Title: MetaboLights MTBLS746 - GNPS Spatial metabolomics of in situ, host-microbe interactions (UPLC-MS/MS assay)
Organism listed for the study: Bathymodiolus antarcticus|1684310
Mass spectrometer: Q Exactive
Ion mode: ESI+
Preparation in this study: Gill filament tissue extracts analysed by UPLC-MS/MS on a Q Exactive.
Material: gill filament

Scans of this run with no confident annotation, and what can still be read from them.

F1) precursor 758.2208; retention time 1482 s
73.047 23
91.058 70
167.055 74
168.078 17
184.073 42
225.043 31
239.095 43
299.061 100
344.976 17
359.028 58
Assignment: Reads as siloxane background ion. Estimated probability 0.95.

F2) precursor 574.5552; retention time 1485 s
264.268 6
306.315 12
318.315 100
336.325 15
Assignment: Ion formula C38H72NO2+; adduct and structure open.

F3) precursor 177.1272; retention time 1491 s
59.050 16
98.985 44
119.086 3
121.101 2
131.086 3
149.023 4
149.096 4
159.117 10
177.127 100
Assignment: Ion formula C12H17O+; adduct and structure open.

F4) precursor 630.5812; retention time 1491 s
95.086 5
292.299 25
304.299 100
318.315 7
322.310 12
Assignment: Ion formula C41H76NO3+; adduct and structure open.

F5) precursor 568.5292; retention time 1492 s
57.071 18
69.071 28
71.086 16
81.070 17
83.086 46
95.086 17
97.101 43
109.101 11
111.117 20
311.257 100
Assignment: Ion formula C35H70NO4+; adduct and structure open. Class: Glycerolipids. Estimated probability 1.00.
Peaks: 57.071: C4H9+ | 69.071: C5H9+ | 71.086: C5H11+ | 81.070: C6H9+ | 83.086: C6H11+ | 95.086: C7H11+ | 97.101: C7H13+ | 109.101: C8H13+ | 111.117: C8H15+

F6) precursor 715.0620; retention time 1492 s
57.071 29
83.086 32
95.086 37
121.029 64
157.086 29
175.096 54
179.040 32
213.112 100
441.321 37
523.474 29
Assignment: Fragments with one fitting formula: 157.086 C8H13O3+, 95.086 C7H11+, 83.086 C6H11+.

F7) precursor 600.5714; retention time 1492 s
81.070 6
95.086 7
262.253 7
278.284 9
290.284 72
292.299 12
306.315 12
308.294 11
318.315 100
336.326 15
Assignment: Ion formula C40H74NO2+; adduct and structure open.

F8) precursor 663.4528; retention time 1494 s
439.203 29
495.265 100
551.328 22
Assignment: Likely Tris(2,4-di-tert-butylphenyl)phosphate, CC(C)(C)c1ccc(OP(=O)(Oc2ccc(C(C)(C)C)cc2C(C)(C)C)Oc2ccc(C(C)(C)C)cc2C(C)(C)C)c(C(C)(C)C)c1 (C42H63O4P, [M+H]+).

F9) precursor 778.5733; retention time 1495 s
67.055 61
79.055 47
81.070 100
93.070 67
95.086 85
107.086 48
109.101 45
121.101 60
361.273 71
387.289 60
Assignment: Best ion formula, uncertain: C45H81NO7P+. A better scan would help confirm this. Estimated probability 0.90.
Peaks: 67.055: C5H7+ | 79.055: C6H7+ | 81.070: C6H9+ | 93.070: C7H9+ | 95.086: C7H11+ | 107.086: C8H11+ | 109.101: C8H13+ | 121.101: C9H13+

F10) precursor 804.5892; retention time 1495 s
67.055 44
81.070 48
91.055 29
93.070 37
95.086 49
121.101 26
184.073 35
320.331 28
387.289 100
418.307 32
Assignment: Ion formula C47H83NO7P+; adduct and structure open. Class: Glycerophospholipids. Estimated probability 0.96.
Peaks: 67.055: C5H7+ | 81.070: C6H9+ | 91.055: C7H7+ | 93.070: C7H9+ | 95.086: C7H11+ | 121.101: C9H13+ | 184.073: C5H15NO4P+ | 418.307: C26H42O4+•

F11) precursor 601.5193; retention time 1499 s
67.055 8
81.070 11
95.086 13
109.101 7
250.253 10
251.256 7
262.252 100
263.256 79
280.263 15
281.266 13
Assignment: Best ion formula, uncertain: C39H69O4+. A better scan would help confirm this. Some main peaks are unassigned, so the spectrum may be mixed.

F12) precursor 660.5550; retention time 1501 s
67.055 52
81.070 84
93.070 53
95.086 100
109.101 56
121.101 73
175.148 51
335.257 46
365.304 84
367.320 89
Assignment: Best ion formula, uncertain: C41H74NO5+.
Peaks: 67.055: C5H7+ | 81.070: C6H9+ | 93.070: C7H9+ | 95.086: C7H11+ | 109.101: C8H13+ | 121.101: C9H13+ | 175.148: C13H19+

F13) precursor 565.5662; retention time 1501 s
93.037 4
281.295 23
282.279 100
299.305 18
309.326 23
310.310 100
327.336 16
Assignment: Ion formula C36H73N2O2+; adduct and structure open.

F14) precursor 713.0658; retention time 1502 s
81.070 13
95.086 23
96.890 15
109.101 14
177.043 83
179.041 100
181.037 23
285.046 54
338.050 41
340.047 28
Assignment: Fragments with one fitting formula: 109.101 C8H13+, 95.086 C7H11+, 81.070 C6H9+.

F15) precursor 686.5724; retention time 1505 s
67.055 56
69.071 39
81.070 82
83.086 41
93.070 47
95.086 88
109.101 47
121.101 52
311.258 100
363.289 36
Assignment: Best ion formula, uncertain: C43H76NO5+. A better scan would help confirm this. Estimated probability 0.78.
Peaks: 67.055: C5H7+ | 69.071: C5H9+ | 81.070: C6H9+ | 83.086: C6H11+ | 93.070: C7H9+ | 95.086: C7H11+ | 109.101: C8H13+ | 121.101: C9H13+

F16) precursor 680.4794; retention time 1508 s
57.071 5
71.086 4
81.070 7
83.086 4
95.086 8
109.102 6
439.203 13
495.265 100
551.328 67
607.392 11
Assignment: Best ion formula, uncertain: C42H67NO4P+. This ion alone may not settle the call.

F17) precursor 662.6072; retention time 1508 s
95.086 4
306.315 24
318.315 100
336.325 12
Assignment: Ion formula C42H80NO4+; adduct and structure open.

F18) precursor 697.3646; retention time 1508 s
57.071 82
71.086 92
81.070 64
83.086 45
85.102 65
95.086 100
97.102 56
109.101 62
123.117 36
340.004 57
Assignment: Fragments with one fitting formula: 123.117 C9H15+, 109.101 C8H13+, 97.102 C7H13+, 95.086 C7H11+, 85.102 C6H13+, 83.086 C6H11+, 81.070 C6H9+, 71.086 C5H11+.

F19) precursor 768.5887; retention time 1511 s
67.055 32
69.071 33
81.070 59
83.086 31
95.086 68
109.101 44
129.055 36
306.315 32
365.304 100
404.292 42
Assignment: Best ion formula, uncertain: C44H83NO7P+. Estimated probability 0.51.
Peaks: 67.055: C5H7+ | 69.071: C5H9+ | 81.070: C6H9+ | 83.086: C6H11+ | 95.086: C7H11+ | 109.101: C8H13+ | 129.055: C6H9O3+ | 404.292: C25H40O4+•

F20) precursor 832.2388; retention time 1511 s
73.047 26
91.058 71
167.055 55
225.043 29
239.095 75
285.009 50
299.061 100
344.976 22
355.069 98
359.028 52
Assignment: Reads as siloxane background ion. Estimated probability 0.95.

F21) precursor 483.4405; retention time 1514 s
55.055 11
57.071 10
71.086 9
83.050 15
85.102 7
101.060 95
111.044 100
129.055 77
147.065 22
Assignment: C30H59O4+; most likely C30H58O4 as [M+H]+. No structure assigned. Class: Fatty Acyls. Estimated probability 0.99.
Candidates for C30H58O4 [M+H]+, with the chance of each: 6-oxo-6-tetracosoxyhexanoic acid, CCCCCCCCCCCCCCCCCCCCCCCCOC(=O)CCCCC(=O)O 0.08 | didodecyl hexanedioate, CCCCCCCCCCCCOC(=O)CCCCC(=O)OCCCCCCCCCCCC 0.06 | 6-O-tridecyl 1-O-undecyl hexanedioate, CCCCCCCCCCCCCOC(=O)CCCCC(=O)OCCCCCCCCCCC 0.04 | other 0.82
Peaks: 55.055: C4H7+ | 57.071: C4H9+ | 71.086: C5H11+ | 83.050: C5H7O+ | 85.102: C6H13+ | 101.060: C5H9O2+ | 111.044: C6H7O2+ | 129.055: C6H9O3+ | 147.065: C6H11O4+

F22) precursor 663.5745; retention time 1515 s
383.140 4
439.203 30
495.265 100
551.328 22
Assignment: Best ion formula, uncertain: C41H76NO5+. What was isolated is the M+1 isotope of that ion.

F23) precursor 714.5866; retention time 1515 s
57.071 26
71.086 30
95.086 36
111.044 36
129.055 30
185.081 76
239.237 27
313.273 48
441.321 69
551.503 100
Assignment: Best ion formula, uncertain: C41H80NO8+.
Peaks: 57.071: C4H9+ | 71.086: C5H11+ | 95.086: C7H11+ | 111.044: C6H7O2+ | 129.055: C6H9O3+ | 185.081: C9H13O4+ | 239.237: C16H31O+ | 441.321: C25H45O6+ | 551.503: C35H67O4+

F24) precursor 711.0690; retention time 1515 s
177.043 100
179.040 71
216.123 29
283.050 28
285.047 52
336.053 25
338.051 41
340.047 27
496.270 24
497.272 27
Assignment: Unassigned.

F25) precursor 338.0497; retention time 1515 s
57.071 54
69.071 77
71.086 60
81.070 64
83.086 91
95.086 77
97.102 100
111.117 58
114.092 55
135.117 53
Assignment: Fragments with one fitting formula: 135.117 C10H15+, 114.092 C6H12NO+, 111.117 C8H15+, 97.102 C7H13+, 95.086 C7H11+, 83.086 C6H11+, 81.070 C6H9+, 71.086 C5H11+, 69.071 C5H9+. Candidate ion formulas, none certain: C17H15Cl2FNO+, score 0.28.

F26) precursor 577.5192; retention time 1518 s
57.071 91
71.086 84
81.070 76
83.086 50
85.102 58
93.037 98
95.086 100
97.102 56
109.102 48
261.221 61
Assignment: Best ion formula, uncertain: C37H69O4+. Estimated probability 0.89.
Peaks: 57.071: C4H9+ | 71.086: C5H11+ | 81.070: C6H9+ | 83.086: C6H11+ | 85.102: C6H13+ | 95.086: C7H11+ | 97.102: C7H13+ | 109.102: C8H13+ | 261.221: C18H29O+

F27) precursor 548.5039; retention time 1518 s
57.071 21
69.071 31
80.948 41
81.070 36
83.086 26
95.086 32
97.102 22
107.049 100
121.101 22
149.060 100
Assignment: [M+NH4]+ of C35H62O3; probably Irganox 1076, CCCCCCCCCCCCCCCCCCOC(=O)CCc1cc(C(C)(C)C)c(O)c(C(C)(C)C)c1 or a near isomer. A better scan would help confirm this. Estimated probability 0.77.
Candidates for C35H62O3 [M+NH4]+, with the chance of each: Irganox 1076, CCCCCCCCCCCCCCCCCCOC(=O)CCc1cc(C(C)(C)C)c(O)c(C(C)(C)C)c1 0.77 | other 0.23
Peaks: 57.071: C4H9+ | 69.071: C5H9+ | 81.070: C6H9+ | 83.086: C6H11+ | 95.086: C7H11+ | 97.102: C7H13+ | 107.049: C7H7O+ | 121.101: C9H13+ | 149.060: C9H9O2+

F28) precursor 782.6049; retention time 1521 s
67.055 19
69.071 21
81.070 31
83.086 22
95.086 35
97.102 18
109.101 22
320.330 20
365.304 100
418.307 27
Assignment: Ion formula C45H85NO7P+; adduct and structure open. Class: Glycerophospholipids. Estimated probability 0.98.
Peaks: 67.055: C5H7+ | 69.071: C5H9+ | 81.070: C6H9+ | 83.086: C6H11+ | 95.086: C7H11+ | 97.102: C7H13+ | 109.101: C8H13+

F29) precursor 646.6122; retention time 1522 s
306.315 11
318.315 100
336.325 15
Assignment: Ion formula C42H80NO3+; adduct and structure open.

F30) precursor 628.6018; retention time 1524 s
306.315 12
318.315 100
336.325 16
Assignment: Ion formula C42H78NO2+; adduct and structure open.

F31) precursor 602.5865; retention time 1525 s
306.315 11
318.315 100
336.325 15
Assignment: Ion formula C40H76NO2+; adduct and structure open.

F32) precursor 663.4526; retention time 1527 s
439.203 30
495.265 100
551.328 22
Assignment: Likely Tris(2,4-di-tert-butylphenyl)phosphate, CC(C)(C)c1ccc(OP(=O)(Oc2ccc(C(C)(C)C)cc2C(C)(C)C)Oc2ccc(C(C)(C)C)cc2C(C)(C)C)c(C(C)(C)C)c1 (C42H63O4P, [M+H]+).

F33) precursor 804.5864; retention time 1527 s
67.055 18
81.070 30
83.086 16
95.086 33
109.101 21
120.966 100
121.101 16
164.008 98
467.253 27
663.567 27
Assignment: Best ion formula, uncertain: C45H84NNaO7P+. Class: Glycerophospholipids. Estimated probability 0.53.
Peaks: 67.055: C5H7+ | 81.070: C6H9+ | 83.086: C6H11+ | 95.086: C7H11+ | 109.101: C8H13+ | 121.101: C9H13+ | 164.008: C2H8NNaO4P+

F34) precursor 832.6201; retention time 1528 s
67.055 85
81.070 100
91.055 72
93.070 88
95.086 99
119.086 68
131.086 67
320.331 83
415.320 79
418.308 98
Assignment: Best ion formula, uncertain: C49H87NO7P+. Estimated probability 0.61.
Peaks: 67.055: C5H7+ | 81.070: C6H9+ | 91.055: C7H7+ | 93.070: C7H9+ | 95.086: C7H11+ | 119.086: C9H11+ | 131.086: C10H11+ | 418.308: C26H42O4+•
